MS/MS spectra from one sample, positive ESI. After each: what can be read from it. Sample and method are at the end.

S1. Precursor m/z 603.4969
81.0701;10 C6H9+
93.0700;4 C7H9+
95.0855;11 C7H11+
107.0854;5 C8H11+
109.1013;6 C8H13+
121.1011;5
321.2397;90 C18H34NaO3+
322.2432;6
347.2578;8 C20H36NaO3+
603.4962;100 precursor
ID: Likely formula C36H68O5 ([M+Na]+, ion C36H68NaO5+). Eluted at 7.0 min.
Structure candidates for C36H68O5 [M+Na]+, most likely first: [(Z,12R)-12-hydroxyoctadec-9-enoyl] 12-hydroxyoctadecanoate, CCCCCCC(O)CC=CCCCCCCCC(=O)OC(=O)CCCCCCCCCCC(O)CCCCCC: 0.07 | 12-[(Z,12R)-12-hydroxyoctadec-9-enoyl]oxyoctadecanoic acid, CCCCCCC(O)CC=CCCCCCCCC(=O)OC(CCCCCC)CCCCCCCCCCC(=O)O: 0.06 | none of these: 0.87

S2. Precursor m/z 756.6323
57.0704;37 C4H9+
71.0859;28 C5H11+
81.0701;33 C6H9+
83.0857;29 C6H11+
95.0855;36 C7H11+
97.1012;41 C7H13+
125.0961;52 C8H13O+
189.1118;33 C9H17O4+
227.1280;100 C12H19O4+
483.3678;61 C28H51O6+
ID: Ion formula probably C44H86NO8+. Eluted at 7.1 min.

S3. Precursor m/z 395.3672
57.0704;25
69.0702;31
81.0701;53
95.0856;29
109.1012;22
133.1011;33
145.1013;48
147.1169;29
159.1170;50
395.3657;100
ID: By mass alone: 159.1170 C12H15+, 147.1169 C11H15+, 145.1013 C11H13+, 133.1011 C10H13+, 109.1012 C8H13+, 95.0856 C7H11+, 81.0701 C6H9+, 69.0702 C5H9+, 57.0704 C4H9+. Eluted at 6.9 min.

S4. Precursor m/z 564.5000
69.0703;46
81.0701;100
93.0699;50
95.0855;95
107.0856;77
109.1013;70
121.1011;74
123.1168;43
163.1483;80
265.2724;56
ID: Tentative formulas, best first: C35H66NO4+ (95% of fragment height). Under C35H66NO4+: main product ions: 163.1483 C12H19+, 123.1168 C9H15+, 109.1013 C8H13+, 107.0856 C8H11+, 95.0855 C7H11+, 93.0699 C7H9+, 81.0701 C6H9+, 69.0703 C5H9+. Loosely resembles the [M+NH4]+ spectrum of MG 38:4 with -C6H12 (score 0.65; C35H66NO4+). Eluted at 7.0 min.

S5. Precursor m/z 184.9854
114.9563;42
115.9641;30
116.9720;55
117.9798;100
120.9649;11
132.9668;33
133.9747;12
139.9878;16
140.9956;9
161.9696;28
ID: Likely inorganic or metal-containing ion. Eluted at 6.9 min.

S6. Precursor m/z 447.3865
57.0703;7 C4H9+
71.0859;6 C5H11+
83.0858;5 C6H11+
135.0804;28 C9H11O+
163.0753;19 C10H11O2+
165.0910;100 C10H13O2+
166.0942;5
181.0857;7 C10H13O3+
429.3729;22 C29H49O2+ (loss of H2O)
447.3916;15
ID: Likely formula C29H50O3 ([M+H]+, ion C29H51O3+). Class: Prenol lipids. Eluted at 7.1 min.
Structure candidates for C29H50O3 [M+H]+, most likely first: Tocopherylquinone, CC1=C(C)C(=O)C(CCC(C)(O)CCCC(C)CCCC(C)CCCC(C)C)=C(C)C1=O: 0.50 | CC1=C(C)C(=O)C2(CCC(C)CCCC(C)CCCC(C)CCCC(C)C)OC2(C)C1=O: 0.06 | CC1=C(C)C2=C(CCC(C)(CCCC(C)CCCC(C)CCCC(C)C)O2)C(C)(O)C1=O: 0.06 | Cc1c(O)c(C)c2c(c1CO)OC(C)(CCCC(C)CCCC(C)CCCC(C)C)CC2: 0.05 | CC1=C(C)C(C)(O)C(=O)C2=C1OC(C)(CCCC(C)CCCC(C)CCCC(C)C)CC2: 0.04 | none of these: 0.29

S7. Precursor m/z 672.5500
81.0700;21 C6H9+
87.0441;41 C4H7O2+
95.0855;25 C7H11+
106.0499;62 C3H8NO3+
145.0607;77 C5H9N2O3+
280.2630;50 C18H34NO+
308.2576;100 C19H34NO2+
326.2691;23 C19H36NO3+
395.2905;36
413.3011;25 C22H41N2O5+
ID: [M+NH4]+ of C37H70N2O7; a weak lead is CC(C)CCCCCCCCCCCC(=O)OC(CCCCCCCCCCCC(C)C)CC(=O)NCC(=O)NC(CO)C(=O)O or something close to it. Class: Carboxylic acids and derivatives. Eluted at 6.9 min.
Structure candidates for C37H70N2O7 [M+NH4]+, most likely first: CC(C)CCCCCCCCCCCC(=O)OC(CCCCCCCCCCCC(C)C)CC(=O)NCC(=O)NC(CO)C(=O)O: 0.20 | none of these: 0.80

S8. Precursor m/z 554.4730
69.0702;16 C5H9+
76.0396;100 C2H6NO2+
81.0701;21 C6H9+
83.0857;17 C6H11+
95.0855;19 C7H11+
121.1012;16
264.2683;23 C18H34N+
312.2527;51 C18H34NO3+
330.2635;16 C18H36NO4+
536.5035;25
ID: [M+H]+ of C33H63NO5; a weak lead is CC(C)CCCCCCCCCCCC(=O)OC(CCCCCCCCCCC(C)C)CC(=O)NCC(=O)O or something close to it. Class: Carboxylic acids and derivatives. This scan alone may not settle the call. Eluted at 7.0 min.
Structure candidates for C33H63NO5 [M+H]+, most likely first: Topostin B-553, CCCCCCCCCCCCCC(CC(=O)NCC(=O)O)OC(=O)CCCCCCCCCCCC(C)C: 0.12 | CC(C)CCCCCCCCCCCC(=O)OC(CCCCCCCCCCC(C)C)CC(=O)NCC(=O)O: 0.10 | none of these: 0.78

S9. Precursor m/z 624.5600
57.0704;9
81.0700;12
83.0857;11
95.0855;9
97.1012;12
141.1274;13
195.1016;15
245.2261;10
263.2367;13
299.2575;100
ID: By mass alone: 97.1012 C7H13+, 95.0855 C7H11+, 83.0857 C6H11+, 81.0700 C6H9+, 57.0704 C4H9+. Tentative formulas, best first: C38H74NO5+ (100% of fragment height). Eluted at 7.0 min.

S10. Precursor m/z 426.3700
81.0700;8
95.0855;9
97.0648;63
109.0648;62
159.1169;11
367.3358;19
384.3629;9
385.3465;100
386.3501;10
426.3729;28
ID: By mass alone: 159.1169 C12H15+, 95.0855 C7H11+, 81.0700 C6H9+. Tentative formulas, best first: C29H48NO+ (88% of fragment height). Eluted at 7.0 min.

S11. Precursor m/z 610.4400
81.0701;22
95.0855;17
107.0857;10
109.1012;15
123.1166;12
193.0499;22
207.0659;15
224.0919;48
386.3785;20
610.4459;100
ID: By mass alone: 123.1166 C9H15+, 109.1012 C8H13+, 107.0857 C8H11+, 95.0855 C7H11+, 81.0701 C6H9+. Tentative formulas, best first: C31H65NO8P+ (100% of fragment height). Eluted at 6.9 min.

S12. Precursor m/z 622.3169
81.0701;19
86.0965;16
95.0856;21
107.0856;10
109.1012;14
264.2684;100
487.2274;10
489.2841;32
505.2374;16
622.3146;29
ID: By mass alone: 109.1012 C8H13+, 107.0856 C8H11+, 95.0856 C7H11+, 86.0965 C5H12N+, 81.0701 C6H9+. Commonly read as 86.0965 (leucine or isoleucine immonium), though other structures fit. Tentative formulas, best first: C39H44NO6+ (96% of fragment height); C32H49NO9P+ (96% of fragment height). Eluted at 6.9 min.

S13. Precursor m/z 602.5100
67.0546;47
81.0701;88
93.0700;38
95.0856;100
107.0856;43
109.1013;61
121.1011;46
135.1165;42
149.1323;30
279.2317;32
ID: By mass alone: 149.1323 C11H17+, 109.1013 C8H13+, 107.0856 C8H11+, 95.0856 C7H11+, 93.0700 C7H9+, 81.0701 C6H9+, 67.0546 C5H7+. Tentative formulas, best first: C33H68N3O6+ (96% of fragment height); C38H68NO4+ (96% of fragment height). Eluted at 6.9 min.

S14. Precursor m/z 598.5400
57.0703;15 C4H9+
69.0702;13 C5H9+
71.0858;16 C5H11+
81.0700;18 C6H9+
83.0856;18 C6H11+
97.1012;21 C7H13+
141.1273;25 C9H17O+
245.2262;16 C18H29+
263.2366;19 C18H31O+
299.2574;100 C18H35O3+
ID: Likely formula C36H68O5 ([M+NH4]+, ion C36H72NO5+). Eluted at 7.0 min.

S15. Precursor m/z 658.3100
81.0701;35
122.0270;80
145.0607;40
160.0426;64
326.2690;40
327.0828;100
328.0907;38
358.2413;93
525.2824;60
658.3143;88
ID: By mass alone: 81.0701 C6H9+. Eluted at 7.0 min.

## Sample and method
Organism or sample type: Homo sapiens
Instrument: Q Exactive
Preparation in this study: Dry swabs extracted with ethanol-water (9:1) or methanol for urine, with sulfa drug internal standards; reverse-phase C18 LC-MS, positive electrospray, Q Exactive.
This injection: clinical group: healthy; material: feces; method: C18 positive ESI, Q Exactive; extract: ethanol-water (9:1)
Data set: Amerindians UrbanizationGradient
MassIVE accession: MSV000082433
